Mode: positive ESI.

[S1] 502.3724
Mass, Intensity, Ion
85.1011, 23.3, C6H13+
87.0438, 9.4, C4H7O2+
89.0595, 100.0, 
93.0696, 11.7, C7H9+
95.0854, 8.2, C7H11+
107.0853, 7.7, C8H11+
109.1010, 6.2, C8H13+
119.0851, 6.0, C9H11+
121.0644, 55.6, C8H9O+
133.0855, 69.7, 
135.0800, 9.6, C9H11O+
147.0800, 13.1, C10H11O+
149.0958, 9.1, C10H13O+
165.0906, 42.6, C10H13O2+
177.1121, 20.3, 
203.1791, 5.8, C15H23+
209.1162, 15.5, C12H17O3+
229.1218, 11.8, C15H17O2+
247.2048, 26.4, C17H27O+
291.2307, 41.1, 
359.2055, 53.4, C18H31O7+
485.3461, 32.7, C27H49O7+
Assignment: [M+NH4]+ of C27H48O7; a weak lead is CCCCCCCCCc1ccc(OCCOCCOCCOCCOCCOCCO)cc1 or something close to it. Estimated probability 0.51. Eluted at 10.7 min.
Chance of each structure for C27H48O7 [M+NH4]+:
CCCCCCC(C)(C)c1ccc(OCCOCCOCCOCCOCCOCCO)cc1 (0.21)
CCCCCCCCCc1ccc(OCCOCCOCCOCCOCCOCCO)cc1 (0.14)
something else (0.65)

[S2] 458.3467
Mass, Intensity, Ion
81.0696, 6.2, C6H9+
85.1010, 23.4, C6H13+
89.0595, 81.9, 
93.0697, 12.3, C7H9+
95.0854, 6.3, C7H11+
107.0853, 5.9, C8H11+
109.1009, 5.3, C8H13+
121.0644, 74.1, C8H9O+
133.0856, 65.6, 
135.0802, 5.4, C9H11O+
147.0800, 12.1, C10H11O+
149.0958, 6.6, C10H13O+
163.1111, 4.8, C11H15O+
165.0906, 52.7, C10H13O2+
177.1118, 11.3, 
209.1164, 20.9, C12H17O3+
227.1266, 5.4, C12H19O4+
247.2051, 16.7, C17H27O+
271.1517, 4.7, 
291.2307, 25.4, 
315.1792, 100.0, C16H27O6+
441.3195, 31.1, C25H45O6+
Assignment: [M+NH4]+ of C25H44O6; a weak lead is CCCCCCCCCc1ccc(OCCOCCOCCOCCOCCO)cc1 or something close to it. Estimated probability 0.51. Eluted at 10.7 min.
Chance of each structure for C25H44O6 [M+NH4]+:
CCCCCCC(C)(C)c1ccc(OCCOCCOCCOCCOCCO)cc1 (0.28)
CCCCCCCCCc1ccc(OCCOCCOCCOCCOCCO)cc1 (0.14)
something else (0.58)

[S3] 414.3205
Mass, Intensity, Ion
85.1011, 20.2, C6H13+
89.0595, 41.9, 
91.0538, 2.7, 
93.0697, 7.8, C7H9+
95.0487, 1.8, 
95.0852, 2.3, 
109.1009, 2.9, 
119.0488, 1.8, 
121.0644, 60.0, C8H9O+
133.0855, 21.0, 
135.0800, 1.9, 
147.0803, 4.7, C10H11O+
149.0960, 2.1, 
165.0906, 41.9, C10H13O2+
177.1118, 5.9, 
183.1013, 3.5, 
209.1165, 11.4, C12H17O3+
227.1262, 2.3, 
247.2050, 6.0, 
271.1530, 100.0, C14H23O5+
291.2308, 5.3, 
397.2939, 9.0, C23H41O5+
Assignment: C23H44NO5+; most likely C23H40O5 as [M+NH4]+. No structure assigned. Estimated probability 1.00. Eluted at 10.7 min.
Chance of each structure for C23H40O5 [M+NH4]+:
CCCCCCC(C)(C)c1ccc(OCCOCCOCCOCCO)cc1 (0.30)
something else (0.70)

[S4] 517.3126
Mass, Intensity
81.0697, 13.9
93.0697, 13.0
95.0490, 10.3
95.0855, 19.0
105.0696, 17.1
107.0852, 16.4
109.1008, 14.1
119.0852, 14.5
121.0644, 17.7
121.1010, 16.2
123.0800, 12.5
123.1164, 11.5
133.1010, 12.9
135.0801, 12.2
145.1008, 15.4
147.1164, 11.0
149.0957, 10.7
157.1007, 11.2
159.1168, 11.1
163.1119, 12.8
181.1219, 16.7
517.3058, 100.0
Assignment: Fragments with one fitting formula: 163.1119 C11H15O+, 159.1168 C12H15+, 157.1007 C12H13+, 149.0957 C10H13O+, 147.1164 C11H15+, 135.0801 C9H11O+, 123.1164 C9H15+, 123.0800 C8H11O+, 121.0644 C8H9O+, 119.0852 C9H11+, 109.1008 C8H13+, 107.0852 C8H11+, 105.0696 C8H9+, 95.0855 C7H11+, 95.0490 C6H7O+, 93.0697 C7H9+, 81.0697 C6H9+. No confident formula. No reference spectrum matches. Eluted at 10.7 min.

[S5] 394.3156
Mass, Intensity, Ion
81.0697, 14.2, C6H9+
93.0697, 14.7, C7H9+
95.0852, 22.9, C7H11+
99.0437, 9.4, C5H7O2+
105.0695, 9.2, C8H9+
107.0854, 17.2, C8H11+
109.1009, 20.3, C8H13+
113.0957, 94.5, C7H13O+
119.0852, 14.0, C9H11+
121.1007, 14.0, 
133.1007, 13.2, 
135.0801, 9.0, C9H11O+
147.1163, 9.1, C11H15+
189.1633, 19.7, C14H21+
213.1633, 8.6, C16H21+
227.1993, 13.8, 
231.1739, 16.9, 
249.1841, 100.0, 
266.2100, 28.6, 
281.2101, 85.0, C17H29O3+
298.2357, 10.4, C17H32NO3+
353.2086, 8.9, 
Assignment: C20H44NO6+; most likely C20H40O6 as [M+NH4]+. No structure assigned. Class: Fatty Acyls. A better scan would help confirm this. Estimated probability 0.89. Eluted at 10.7 min.
Chance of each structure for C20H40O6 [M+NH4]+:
2-[2-[2-(2-hydroxyethoxy)ethoxy]ethoxy]ethyl dodecanoate, CCCCCCCCCCCC(=O)OCCOCCOCCOCCO (0.22)
something else (0.78)

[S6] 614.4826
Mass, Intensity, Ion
81.0698, 8.1, C6H9+
85.0646, 7.1, C5H9O+
85.1010, 13.0, C6H13+
89.0594, 46.6, C4H9O2+
93.0696, 8.5, C7H9+
95.0852, 11.6, C7H11+
105.0697, 7.8, C8H9+
107.0853, 11.6, C8H11+
115.1114, 32.5, C7H15O+
117.0905, 14.3, C6H13O2+
119.0852, 4.0, C9H11+
121.1004, 6.2, 
123.1165, 4.3, C9H15+
133.0856, 35.3, 
133.1011, 9.2, 
135.0796, 4.5, C9H11O+
145.1011, 4.6, 
157.1010, 7.5, C12H13+
173.1533, 42.6, C10H21O2+
177.1116, 8.7, C8H17O4+
227.1785, 4.3, C17H23+
227.1999, 100.0, C14H27O2+
Assignment: Ion formula probably C31H68NO10+. A better scan would help confirm this. Estimated probability 0.72. Eluted at 10.8 min.
Chance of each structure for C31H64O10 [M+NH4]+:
CCCCCCCCCCCCCOCCOCCOCCOCCOCCOCCOCCOCCOCCO (0.11)
CCCCCCCOCCOCCOCCOCCOCCOCCOCCOCCOCCOCCCCCC (0.03)
something else (0.86)

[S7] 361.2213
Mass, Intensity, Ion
81.0698, 19.5, C6H9+
85.0647, 12.0, C5H9O+
95.0853, 22.1, C7H11+
105.0694, 16.8, C8H9+
107.0853, 20.2, C8H11+
109.0646, 13.3, C7H9O+
109.1009, 25.6, C8H13+
119.0853, 15.6, C9H11+
121.1009, 17.7, 
123.0805, 10.9, C8H11O+
129.0178, 100.0, C5H5O4+
133.1008, 13.9, 
135.1165, 13.2, C10H15+
145.1013, 11.7, 
147.1168, 14.5, C11H15+
149.0228, 29.0, C8H5O3+
157.1007, 11.0, C12H13+
159.1171, 17.5, C12H15+
161.0959, 11.2, C11H13O+
185.0804, 49.4, C9H13O4+
281.1526, 15.2, 
329.2111, 10.9, 
Assignment: C18H33O7+; most likely C18H32O7 as [M+H]+. No structure assigned. Estimated probability 0.77. Eluted at 10.8 min.

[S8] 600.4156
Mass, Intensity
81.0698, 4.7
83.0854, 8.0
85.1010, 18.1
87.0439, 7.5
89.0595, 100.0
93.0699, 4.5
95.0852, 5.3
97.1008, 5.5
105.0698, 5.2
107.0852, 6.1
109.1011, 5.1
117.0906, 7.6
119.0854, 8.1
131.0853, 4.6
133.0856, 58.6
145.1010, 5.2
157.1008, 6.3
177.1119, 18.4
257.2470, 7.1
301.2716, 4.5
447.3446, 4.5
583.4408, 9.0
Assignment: Fragments with one fitting formula: 157.1008 C12H13+, 119.0854 C9H11+, 117.0906 C6H13O2+, 109.1011 C8H13+, 107.0852 C8H11+, 105.0698 C8H9+, 97.1008 C7H13+, 95.0852 C7H11+, 89.0595 C4H9O2+, 87.0439 C4H7O2+, 85.1010 C6H13+, 83.0854 C6H11+. No confident formula. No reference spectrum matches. Eluted at 10.8 min.

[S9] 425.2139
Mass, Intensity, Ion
81.0698, 16.9, C6H9+
85.0644, 13.2, C5H9O+
89.0594, 14.1, C4H9O2+
93.0697, 13.8, C7H9+
95.0852, 26.3, C7H11+
105.0697, 13.5, C8H9+
107.0854, 22.4, C8H11+
109.1009, 28.4, C8H13+
111.0804, 13.3, C7H11O+
119.0850, 15.9, C9H11+
121.1007, 19.6, 
123.1163, 21.9, C9H15+
133.1006, 14.2, 
135.0799, 12.3, C9H11O+
145.1008, 17.2, 
147.1163, 13.4, C11H15+
157.1011, 15.3, C12H13+
171.1161, 16.4, C13H15+
365.1928, 26.8, C18H30NaO6+
393.2604, 82.9, 
407.2980, 18.4, 
425.2139, 100.0, C20H34NaO8+ precursor
Assignment: Ion formula probably C20H34NaO8+. A better scan would help confirm this. Estimated probability 0.80. Eluted at 10.8 min.

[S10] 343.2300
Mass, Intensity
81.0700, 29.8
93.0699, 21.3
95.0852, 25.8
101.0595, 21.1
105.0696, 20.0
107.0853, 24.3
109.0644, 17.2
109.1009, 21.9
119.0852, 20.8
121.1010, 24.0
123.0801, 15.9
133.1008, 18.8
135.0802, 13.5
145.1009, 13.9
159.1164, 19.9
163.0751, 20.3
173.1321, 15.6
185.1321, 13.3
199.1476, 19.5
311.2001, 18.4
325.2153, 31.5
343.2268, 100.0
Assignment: Fragments with one fitting formula: 135.0802 C9H11O+, 123.0801 C8H11O+, 119.0852 C9H11+, 109.1009 C8H13+, 109.0644 C7H9O+, 107.0853 C8H11+, 105.0696 C8H9+, 101.0595 C5H9O2+, 95.0852 C7H11+, 93.0699 C7H9+, 81.0700 C6H9+. No confident formula. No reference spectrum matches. Eluted at 10.8 min.

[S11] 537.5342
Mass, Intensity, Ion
254.2471, 1.2, 
281.2941, 29.2, C18H37N2+
282.2781, 100.0, C18H36NO+
299.3044, 20.8, C18H39N2O+
310.3088, 1.3, 
537.5341, 6.4, C34H69N2O2+ precursor
Assignment: [M+H]+ of C34H68N2O2; probably N-[2-(hexadecanoylamino)ethyl]hexadecanamide, CCCCCCCCCCCCCCCC(=O)NCCNC(=O)CCCCCCCCCCCCCCC or a near isomer. Estimated probability 0.73. Eluted at 10.8 min.
Chance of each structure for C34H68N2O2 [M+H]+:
N-[2-(hexadecanoylamino)ethyl]hexadecanamide, CCCCCCCCCCCCCCCC(=O)NCCNC(=O)CCCCCCCCCCCCCCC (0.73)
2-hexyl-N-[2-(2-hexyldecanoylamino)ethyl]decanamide, CCCCCCCCC(CCCCCC)C(=O)NCCNC(=O)C(CCCCCC)CCCCCCCC (0.04)
something else (0.23)

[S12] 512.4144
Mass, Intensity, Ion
83.0854, 2.2, 
85.1010, 18.4, C6H13+
87.0439, 3.8, 
89.0595, 100.0, C4H9O2+
97.1009, 4.8, C7H13+
99.1164, 2.1, 
111.1165, 3.2, 
113.1321, 2.1, 
117.0906, 6.4, C6H13O2+
133.0855, 56.0, 
169.1947, 2.1, 
177.1116, 17.4, C8H17O4+
213.2206, 2.4, 
221.1376, 2.6, 
231.1372, 5.4, C15H19O2+
239.1483, 2.3, 
257.2466, 7.3, C16H33O2+
283.1742, 2.4, 
301.2724, 5.1, 
327.2000, 10.1, C14H31O8+
447.3454, 2.9, 
495.3876, 16.1, C26H55O8+
Assignment: [M+NH4]+ of C26H54O8; probably Dodecylheptaglycol, CCCCCCCCCCCCOCCOCCOCCOCCOCCOCCOCCO or a near isomer. Estimated probability 0.70. Eluted at 10.8 min.
Chance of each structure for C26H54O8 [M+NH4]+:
Dodecylheptaglycol, CCCCCCCCCCCCOCCOCCOCCOCCOCCOCCOCCO (0.70)
something else (0.30)

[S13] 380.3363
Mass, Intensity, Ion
81.0698, 6.5, C6H9+
85.1010, 25.0, C6H13+
89.0595, 100.0, 
93.0696, 6.2, C7H9+
95.0853, 9.1, C7H11+
97.1009, 6.8, C7H13+
107.0699, 9.8, C4H11O3+
107.0854, 6.7, C8H11+
109.1009, 7.1, C8H13+
117.0908, 10.4, C6H13O2+
119.0852, 7.8, C9H11+
121.1011, 5.3, 
133.0855, 50.2, 
142.9384, 10.6, 
151.0962, 9.9, C6H15O4+
177.1121, 9.7, 
195.1222, 75.0, C8H19O5+
213.1841, 26.2, 
331.2256, 6.5, 
339.1567, 22.2, 
345.2792, 6.0, 
363.3121, 23.2, 
Assignment: [M+NH4]+ of C20H42O5; probably 3,6,9,12-Tetraoxatetracosan-1-ol, CCCCCCCCCCCCOCCOCCOCCOCCO or a near isomer. Estimated probability 0.78. Eluted at 10.9 min.
Chance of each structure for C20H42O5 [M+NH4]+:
3,6,9,12-Tetraoxatetracosan-1-ol, CCCCCCCCCCCCOCCOCCOCCOCCO (0.78)
2-[2-[2-[2-(3-methylundecoxy)ethoxy]ethoxy]ethoxy]ethanol, CCCCCCCCC(C)CCOCCOCCOCCOCCO (0.06)
something else (0.16)

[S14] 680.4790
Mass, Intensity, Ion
86.0962, 1.1, 
109.1007, 1.2, 
184.0725, 1.1, 
227.1265, 1.3, 
227.1753, 1.3, 
236.1486, 1.3, 
327.0765, 12.7, C18H16O4P+
383.1395, 30.8, C22H24O4P+
439.2019, 55.8, C26H32O4P+
495.2643, 100.0, C30H40O4P+
551.3265, 49.5, C34H48O4P+
607.3893, 53.0, C38H56O4P+
663.4517, 29.9, C42H64O4P+
Assignment: [M+NH4]+ of C42H63O4P; best candidate, uncertain: Tris(2,4-di-tert-butylphenyl)phosphate, CC(C)(C)c1ccc(OP(=O)(Oc2ccc(C(C)(C)C)cc2C(C)(C)C)Oc2ccc(C(C)(C)C)cc2C(C)(C)C)c(C(C)(C)C)c1. Estimated probability 0.53. Eluted at 10.9 min.
Chance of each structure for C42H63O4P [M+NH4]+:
Tris(2,4-di-tert-butylphenyl)phosphate, CC(C)(C)c1ccc(OP(=O)(Oc2ccc(C(C)(C)C)cc2C(C)(C)C)Oc2ccc(C(C)(C)C)cc2C(C)(C)C)c(C(C)(C)C)c1 (0.53)
something else (0.47)

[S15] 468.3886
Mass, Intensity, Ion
83.0855, 2.8, 
85.1011, 15.6, C6H13+
87.0439, 3.5, 
89.0595, 100.0, 
95.0852, 2.4, 
97.1010, 4.5, C7H13+
99.1165, 2.6, 
107.0701, 2.5, 
109.1008, 2.3, 
111.1165, 2.9, 
117.0906, 4.0, 
130.0859, 2.0, 
133.0855, 56.2, 
177.1116, 19.3, 
195.1225, 3.3, 
213.2207, 2.2, 
239.1467, 1.9, 
257.2468, 9.9, C16H33O2+
283.1740, 16.8, C12H27O7+
301.2722, 3.8, 
447.3436, 2.3, 
451.3614, 25.0, C24H51O7+
Assignment: C24H54NO7+; most likely C24H50O7 as [M+NH4]+. No structure assigned. Estimated probability 0.81. Eluted at 10.9 min.
Chance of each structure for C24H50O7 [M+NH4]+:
Hexaethylene glycol monododecyl ether, CCCCCCCCCCCCOCCOCCOCCOCCOCCOCCO (0.38)
CCCCCCCCCCC(C)OCCOCCOCCOCCOCCOCCO (in silico) (0.05)
something else (0.57)
